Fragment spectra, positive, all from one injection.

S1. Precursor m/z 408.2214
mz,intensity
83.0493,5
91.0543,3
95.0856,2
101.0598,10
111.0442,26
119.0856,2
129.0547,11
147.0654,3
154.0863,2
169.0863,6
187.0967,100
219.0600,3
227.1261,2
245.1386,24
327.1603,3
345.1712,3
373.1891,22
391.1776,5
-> Low-mass fragments fit 169.0863 C9H13O3+, 129.0547 C6H9O3+, 111.0442 C6H7O2+, 101.0598 C5H9O2+, 83.0493 C5H7O+. Observed at 6.6 min.

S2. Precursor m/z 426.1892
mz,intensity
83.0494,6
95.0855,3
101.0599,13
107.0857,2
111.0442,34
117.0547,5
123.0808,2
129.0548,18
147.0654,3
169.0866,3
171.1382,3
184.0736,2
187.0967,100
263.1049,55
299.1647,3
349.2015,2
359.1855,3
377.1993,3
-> Tentative formulas, best first: C17H33NO9P+, score 0.54; C22H29NNaO6+, score 0.17. Assuming C17H33NO9P+: main product ions: 263.1049 C11H20O5P+, 187.0967 C9H15O4+, 129.0548 C6H9O3+, 117.0547 C5H9O3+, 111.0442 C6H7O2+, 101.0599 C5H9O2+, 83.0494 C5H7O+. Observed at 9.1 min.

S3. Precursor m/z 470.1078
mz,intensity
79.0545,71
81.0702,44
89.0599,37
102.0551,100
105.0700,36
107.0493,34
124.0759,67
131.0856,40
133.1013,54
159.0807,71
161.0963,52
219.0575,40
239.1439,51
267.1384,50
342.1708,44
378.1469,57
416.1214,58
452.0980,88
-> Tentative formulas, best first: C23H20NO10+, score 0.83. Assuming C23H20NO10+: assigned ions: 452.0980 C23H18NO9+, 161.0963 C11H13O+, 159.0807 C11H11O+, 133.1013 C10H13+, 131.0856 C10H11+, 124.0759 C7H10NO+, 107.0493 C7H7O+, 105.0700 C8H9+, 102.0551 C4H8NO2+, 89.0599 C4H9O2+, 81.0702 C6H9+, 79.0545 C6H7+. Precursor loses H2O to 452.0980. Observed at 9.7 min.

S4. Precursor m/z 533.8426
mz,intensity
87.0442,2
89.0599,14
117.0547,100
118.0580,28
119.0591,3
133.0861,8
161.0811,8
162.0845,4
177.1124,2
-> Low-mass fragments fit 161.0811 C7H13O4+, 133.0861 C6H13O3+, 117.0547 C5H9O3+, 89.0599 C4H9O2+. Observed at 5.5 min.

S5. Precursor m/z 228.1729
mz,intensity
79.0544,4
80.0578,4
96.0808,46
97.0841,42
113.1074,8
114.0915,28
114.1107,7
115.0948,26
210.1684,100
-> Low-mass fragments fit 96.0808 C6H10N+. Observed at 2.3 min.

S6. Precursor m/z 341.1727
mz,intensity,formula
89.0598,100,C4H9O2+
98.9843,7,H4O4P+
101.0962,4,C6H13O+
107.0857,4,
119.0856,3,
124.9998,4,C2H6O4P+
139.0156,34,C3H8O4P+
145.1225,41,C8H17O2+
161.0962,3,
165.0313,3,
189.0913,3,
197.0575,7,C6H14O5P+
203.1069,4,
231.1016,4,
249.1119,3,
263.1273,4,
324.1890,3,
341.1735,14,C14H30O7P+ precursor
-> Tentative composition C14H30O7P+. Estimated probability 0.75. Observed at 7.5 min.

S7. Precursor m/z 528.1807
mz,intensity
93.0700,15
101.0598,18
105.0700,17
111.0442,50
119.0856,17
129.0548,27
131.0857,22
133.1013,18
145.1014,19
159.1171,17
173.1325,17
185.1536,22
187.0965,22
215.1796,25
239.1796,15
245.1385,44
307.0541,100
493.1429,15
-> Tentative formulas, best first: C34H26NO5+, score 0.78. Assuming C34H26NO5+: main product ions: 493.1429 C34H21O4+, 159.1171 C12H15+, 145.1014 C11H13+, 133.1013 C10H13+, 131.0857 C10H11+, 129.0548 C6H9O3+, 119.0856 C9H11+, 111.0442 C6H7O2+, 105.0700 C8H9+, 101.0598 C5H9O2+, 93.0700 C7H9+. Precursor loses H2O + NH3 to 493.1429. Observed at 9.5 min.

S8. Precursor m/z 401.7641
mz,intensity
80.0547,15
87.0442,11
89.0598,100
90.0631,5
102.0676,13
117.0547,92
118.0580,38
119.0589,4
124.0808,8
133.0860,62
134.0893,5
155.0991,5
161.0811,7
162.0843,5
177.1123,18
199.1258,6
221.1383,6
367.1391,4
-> Low-mass fragments fit 161.0811 C7H13O4+, 133.0860 C6H13O3+, 117.0547 C5H9O3+, 89.0598 C4H9O2+, 87.0442 C4H7O2+. Possible markers: 133.0860 (polyethylene glycol unit), 89.0598 (polyethylene glycol unit). Observed at 4.9 min.

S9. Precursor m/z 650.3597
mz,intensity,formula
87.0442,13,C4H7O2+
89.0599,13,C4H9O2+
103.0391,61,C4H7O3+
103.0754,5,C5H11O2+
117.0548,100,C5H9O3+ (*CCOCC(=O)OC)
131.0705,3,
133.0861,9,C6H13O3+
147.0654,5,C6H11O4+
161.0811,9,C7H13O4+ (*CCOCCOCC(=O)OC)
-> [M+NH4]+ of C27H52O16, probably COC(=O)COCCOCCOCCOCCOCCOCCOCCOCCOCCOCCOCCOCC(=O)O. Class: Carboxylic acids and derivatives. Estimated probability 0.71. Observed at 5.2 min.
Possible structures for C27H52O16 [M+NH4]+ (probability): COC(=O)COCCOCCOCCOCCOCCOCCOCCOCCOCCOCCOCCOCC(=O)O 71%; other 29%

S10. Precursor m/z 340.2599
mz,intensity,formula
100.1122,27,C6H14N+
103.0391,11,C4H7O3+
114.0915,11,C6H12NO+
196.1698,10,C12H22NO+
208.1184,8,
209.1652,13,C12H21N2O+
213.1964,25,C12H25N2O+
226.1916,7,C12H24N3O+
252.1436,6,
305.1030,10,
305.1395,10,
308.1138,7,
322.1296,14,
322.2493,73,C18H32N3O2+ loss of H2O
323.1143,12,
323.1535,11,
325.1716,9,
340.2593,100,C18H34N3O3+ precursor
-> C18H34N3O3+; most likely C18H33N3O3 as [M+H]+. No structure assigned. Estimated probability 0.88. Observed at 3.9 min.
Possible structures for C18H33N3O3 [M+H]+ (probability): O=C1CCCCCNC(=O)CCCCC(=O)NCCCCCCN1 (in silico) 17%; O=C1CCCCCNC(=O)CCCCCNC(=O)CCCCCN1 12%; other 71%

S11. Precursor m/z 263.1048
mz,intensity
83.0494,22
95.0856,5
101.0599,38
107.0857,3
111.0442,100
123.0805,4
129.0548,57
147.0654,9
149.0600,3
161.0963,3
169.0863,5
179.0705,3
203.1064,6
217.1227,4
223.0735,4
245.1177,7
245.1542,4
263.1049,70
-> Low-mass fragments fit 169.0863 C9H13O3+, 147.0654 C6H11O4+, 129.0548 C6H9O3+, 111.0442 C6H7O2+, 101.0599 C5H9O2+, 83.0494 C5H7O+. Observed at 7.3 min.

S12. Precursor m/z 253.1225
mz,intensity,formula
81.0702,13,C6H9+
95.0857,13,C7H11+
101.0598,19,C5H9O2+
119.0856,24,C9H11+
129.0548,17,
133.1013,21,C10H13+
151.0756,18,C9H11O2+
161.0964,17,C11H13O+ loss of C6H4O
175.0756,82,C11H11O2+ loss of C6H6
175.1483,27,
179.1432,12,
193.1225,35,
193.1590,36,
203.1434,13,
221.1183,39,
221.1538,71,
235.1121,100,C17H15O+ loss of H2O
253.1224,84,C17H17O2+ precursor
-> C17H17O2+; most likely C17H16O2 as [M+H]+. No structure assigned. Estimated probability 0.87. Observed at 9.7 min.

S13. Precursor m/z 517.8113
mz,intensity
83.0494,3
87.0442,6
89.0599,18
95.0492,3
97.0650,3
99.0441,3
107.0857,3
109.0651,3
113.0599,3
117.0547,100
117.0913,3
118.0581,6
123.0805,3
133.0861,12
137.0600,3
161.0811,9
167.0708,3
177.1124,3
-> Low-mass fragments fit 161.0811 C7H13O4+, 133.0861 C6H13O3+, 117.0547 C5H9O3+, 89.0599 C4H9O2+, 87.0442 C4H7O2+. Possible markers: 89.0599 (polyethylene glycol unit). Observed at 6.5 min.

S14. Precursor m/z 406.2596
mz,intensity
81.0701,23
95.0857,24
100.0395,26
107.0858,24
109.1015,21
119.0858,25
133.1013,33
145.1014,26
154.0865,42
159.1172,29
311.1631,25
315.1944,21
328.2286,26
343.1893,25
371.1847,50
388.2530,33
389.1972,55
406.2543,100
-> Low-mass fragments fit 159.1172 C12H15+, 154.0865 C8H12NO2+, 145.1014 C11H13+, 133.1013 C10H13+, 119.0858 C9H11+, 109.1015 C8H13+, 107.0858 C8H11+, 100.0395 C4H6NO2+, 95.0857 C7H11+, 81.0701 C6H9+. Observed at 8.3 min.

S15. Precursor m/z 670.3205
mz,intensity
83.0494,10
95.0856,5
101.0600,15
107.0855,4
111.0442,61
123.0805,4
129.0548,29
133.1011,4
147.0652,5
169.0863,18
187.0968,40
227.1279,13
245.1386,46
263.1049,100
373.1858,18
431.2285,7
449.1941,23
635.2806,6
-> Tentative formulas, best first: C29H53NO14P+, score 0.42. Low-mass fragments fit 169.0863 C9H13O3+, 129.0548 C6H9O3+, 111.0442 C6H7O2+, 101.0600 C5H9O2+, 95.0856 C7H11+, 83.0494 C5H7O+. Observed at 10.0 min.

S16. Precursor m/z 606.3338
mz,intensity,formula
87.0443,26,C4H7O2+
89.0599,18,C4H9O2+
103.0392,58,C4H7O3+
103.0755,5,C5H11O2+
117.0548,100,C5H9O3+ (*CCOCC(=O)OC)
127.0755,3,
131.0705,4,C6H11O3+
133.0861,14,C6H13O3+
147.0654,6,C6H11O4+
157.0862,2,
161.0811,11,C7H13O4+ (*CCOCCOCC(=O)OC)
177.1126,3,
235.1172,2,
-> [M+NH4]+ of C25H48O15, probably COC(=O)COCCOCCOCCOCCOCCOCCOCCOCCOCCOCCOCC(=O)O. Class: Carboxylic acids and derivatives. Estimated probability 0.71. Observed at 5.1 min.
Possible structures for C25H48O15 [M+NH4]+ (probability): COC(=O)COCCOCCOCCOCCOCCOCCOCCOCCOCCOCCOCC(=O)O 71%; other 29%

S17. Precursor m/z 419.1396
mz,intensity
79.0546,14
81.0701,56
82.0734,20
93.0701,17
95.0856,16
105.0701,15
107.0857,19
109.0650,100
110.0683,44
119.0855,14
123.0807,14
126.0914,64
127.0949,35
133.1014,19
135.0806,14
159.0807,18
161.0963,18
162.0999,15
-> Tentative formulas, best first: C27H19N2O3+, score 0.33. Low-mass fragments fit 135.0806 C9H11O+, 133.1014 C10H13+, 126.0914 C7H12NO+, 123.0807 C8H11O+, 119.0855 C9H11+, 109.0650 C7H9O+, 107.0857 C8H11+, 105.0701 C8H9+, 95.0856 C7H11+, 93.0701 C7H9+, 81.0701 C6H9+, 79.0546 C6H7+. Observed at 9.0 min.

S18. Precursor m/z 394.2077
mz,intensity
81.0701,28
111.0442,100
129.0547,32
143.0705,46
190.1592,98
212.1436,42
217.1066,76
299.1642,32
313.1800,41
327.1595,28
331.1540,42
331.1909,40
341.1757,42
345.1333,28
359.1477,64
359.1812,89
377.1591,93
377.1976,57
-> Low-mass fragments fit 143.0705 C7H11O3+, 129.0547 C6H9O3+, 111.0442 C6H7O2+, 81.0701 C6H9+. Observed at 7.3 min.

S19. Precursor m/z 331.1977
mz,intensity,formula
86.0965,20,C5H12N+
89.0712,98,C3H9N2O+
95.0493,11,C6H7O+
163.0765,14,C10H11O2+
166.0500,51,C8H8NO3+
183.0768,88,C8H11N2O3+
200.1031,100,C8H14N3O3+
242.1509,20,C11H20N3O3+ loss of C3H7NO2
243.1346,13,C11H19N2O4+ loss of C3H8N2O
278.1075,15,
296.0809,20,
296.1161,30,
313.0785,13,
313.1175,11,
313.1517,12,
314.0897,15,
314.1245,27,
331.2025,53,
-> Tentative composition C14H27N4O5+. Estimated probability 0.57. Observed at 2.3 min.
Possible structures for C14H26N4O5 [M+H]+ (probability): Ala-Gln-Ile, CCC(C)C(NC(=O)C(CCC(N)=O)NC(=O)C(C)N)C(=O)O 29%; Ala-Gln-Leu, CC(C)CC(NC(=O)C(CCC(N)=O)NC(=O)C(C)N)C(=O)O 9%; other 62%

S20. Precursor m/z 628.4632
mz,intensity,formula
85.1013,4,
87.0442,4,
89.0598,40,C4H9O2+
117.0547,100,C5H9O3+
133.0860,24,C6H13O3+
161.0813,10,C7H13O4+
177.1122,5,C8H17O4+
443.2478,7,
628.4648,6,C31H66NO11+ precursor
-> [M+NH4]+ of C31H62O11; a weak lead is CCCCCCCCCCCCOCCOCCOCCOCCOCCOCCOCCOCCOCC(=O)OC or something close to it. Class: Carboxylic acids and derivatives. Estimated probability 0.65. Observed at 10.8 min.
Possible structures for C31H62O11 [M+NH4]+ (probability): CCCCCCCCCCCCOCCOCCOCCOCCOCCOCCOCCOCCOCC(=O)OC 65%; other 35%

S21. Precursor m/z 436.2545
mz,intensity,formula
83.0493,13,C5H7O+
97.1013,23,C7H13+
107.0857,19,C8H11+
111.0442,52,C6H7O2+
115.0755,19,C6H11O2+
125.0963,44,C8H13O+
129.0547,18,C6H9O3+
135.0806,16,C9H11O+
143.0704,21,C7H11O3+
153.0912,11,C9H13O2+
161.0809,14,C7H13O4+
185.0809,15,C9H13O4+
189.1120,14,C9H17O4+
203.1275,25,C10H19O4+
217.1069,29,C10H17O5+
227.1272,27,C12H19O4+
259.1543,62,C13H23O5+
401.2187,100,
-> C20H38NO9+; most likely C20H34O9 as [M+NH4]+. No structure assigned. Estimated probability 1.00. Observed at 9.2 min.

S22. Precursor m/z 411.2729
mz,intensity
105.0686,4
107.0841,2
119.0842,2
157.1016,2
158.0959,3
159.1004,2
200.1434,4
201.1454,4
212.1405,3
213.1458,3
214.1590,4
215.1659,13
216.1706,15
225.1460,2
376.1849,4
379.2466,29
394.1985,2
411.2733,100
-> Tentative composition C26H36NO3+. What was isolated is the M+1 isotope of that ion. Observed at 6.7 min.

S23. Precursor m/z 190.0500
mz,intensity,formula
127.0755,3,
155.0703,4,
162.0551,100,C9H8NO2+ loss of CO
190.0499,80,C10H8NO3+ precursor
-> Tentatively Kynurenic acid, O=C(O)c1cc(=O)c2ccccc2[nH]1 (C10H7NO3, [M+H]+). Estimated probability 0.63. Observed at 3.0 min.
Possible structures for C10H7NO3 [M+H]+ (probability): Kynurenic acid, O=C(O)c1cc(=O)c2ccccc2[nH]1 63%; 8-hydroxy-2-quinolinecarboxylic acid, O=C(O)c1ccc2cccc(O)c2n1 6%; other 31%

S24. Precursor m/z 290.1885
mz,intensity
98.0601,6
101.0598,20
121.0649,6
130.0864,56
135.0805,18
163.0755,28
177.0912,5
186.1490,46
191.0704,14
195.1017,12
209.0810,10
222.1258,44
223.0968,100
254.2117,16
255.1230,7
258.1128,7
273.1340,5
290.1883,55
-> Reads as calcium adduct ion (CaC12H30N2O3+). Estimated probability 0.51. Observed at 5.9 min.

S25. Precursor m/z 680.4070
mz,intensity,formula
87.0443,8,C4H7O2+
89.0599,44,C4H9O2+
100.1122,2,
117.0547,100,C5H9O3+
133.0861,27,C6H13O3+
161.0811,9,C7H13O4+
177.1124,6,C8H17O4+
210.1489,2,
-> Tentatively COC(=O)COCCOCCOCCOCCOCCOCCOCCOCCOCCOCCOCCOCCOCCO (C29H58O16, [M+NH4]+). Class: Carboxylic acids and derivatives. Estimated probability 0.69. Observed at 5.2 min.
Possible structures for C29H58O16 [M+NH4]+ (probability): COC(=O)COCCOCCOCCOCCOCCOCCOCCOCCOCCOCCOCCOCCOCCO 69%; O=C(O)CCOCCOCCOCCOCCOCCOCCOCCOCCOCCOCCOCCOCCOCCO 3%; other 28%

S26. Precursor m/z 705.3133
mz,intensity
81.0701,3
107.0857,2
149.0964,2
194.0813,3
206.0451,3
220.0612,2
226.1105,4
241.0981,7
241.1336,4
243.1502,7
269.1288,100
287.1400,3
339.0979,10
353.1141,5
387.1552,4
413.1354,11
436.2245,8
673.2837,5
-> Tentative formulas, best first: C37H45N4O10+, score 0.08. Observed at 9.5 min.

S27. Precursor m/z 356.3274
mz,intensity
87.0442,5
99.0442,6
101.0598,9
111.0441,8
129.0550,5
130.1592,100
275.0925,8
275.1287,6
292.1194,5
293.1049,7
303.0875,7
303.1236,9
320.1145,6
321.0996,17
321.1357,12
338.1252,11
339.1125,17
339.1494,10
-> Tentative formulas, best first: C20H42N3O2+, score 0.09. Low-mass fragments fit 130.1592 C8H20N+, 111.0441 C6H7O2+, 101.0598 C5H9O2+, 99.0442 C5H7O2+. Observed at 2.9 min.

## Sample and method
Source given for the study: Ocean Environmental Samples
Acquired on: Q Exactive
Method: Q Exactive
Study: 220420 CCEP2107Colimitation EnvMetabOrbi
Keywords: Ocean
